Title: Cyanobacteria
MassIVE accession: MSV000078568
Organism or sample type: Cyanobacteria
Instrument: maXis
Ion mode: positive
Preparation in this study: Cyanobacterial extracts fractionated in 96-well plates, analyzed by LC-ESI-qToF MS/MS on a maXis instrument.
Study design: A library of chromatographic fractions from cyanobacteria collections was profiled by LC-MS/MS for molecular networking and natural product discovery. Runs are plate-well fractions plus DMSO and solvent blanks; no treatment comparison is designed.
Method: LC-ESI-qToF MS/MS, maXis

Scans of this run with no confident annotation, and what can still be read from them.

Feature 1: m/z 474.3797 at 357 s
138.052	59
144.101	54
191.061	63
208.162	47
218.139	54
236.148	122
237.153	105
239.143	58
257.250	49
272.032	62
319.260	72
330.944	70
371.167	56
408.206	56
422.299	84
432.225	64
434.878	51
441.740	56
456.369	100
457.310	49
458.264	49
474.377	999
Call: Tentative composition C26H52NO6+.

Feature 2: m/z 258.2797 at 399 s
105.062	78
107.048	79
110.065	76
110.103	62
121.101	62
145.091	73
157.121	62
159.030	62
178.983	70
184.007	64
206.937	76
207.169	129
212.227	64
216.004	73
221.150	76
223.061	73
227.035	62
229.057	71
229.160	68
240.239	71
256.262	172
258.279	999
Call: Tentative composition C16H36NO+.

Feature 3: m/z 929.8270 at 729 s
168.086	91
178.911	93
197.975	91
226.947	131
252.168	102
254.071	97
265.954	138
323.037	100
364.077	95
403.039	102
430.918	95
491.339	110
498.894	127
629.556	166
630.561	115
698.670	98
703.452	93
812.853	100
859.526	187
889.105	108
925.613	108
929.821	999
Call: Tentative composition C58H109N2O6+. Another ion of the same compound would help confirm this.

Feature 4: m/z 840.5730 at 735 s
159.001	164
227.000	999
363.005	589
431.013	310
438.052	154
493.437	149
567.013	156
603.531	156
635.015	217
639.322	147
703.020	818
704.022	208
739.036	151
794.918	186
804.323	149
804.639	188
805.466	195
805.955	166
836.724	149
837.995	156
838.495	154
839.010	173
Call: Tentative composition C44H84NNaO10P+. Another ion of the same compound would help confirm this. Some main peaks are unassigned, so the spectrum may be mixed.
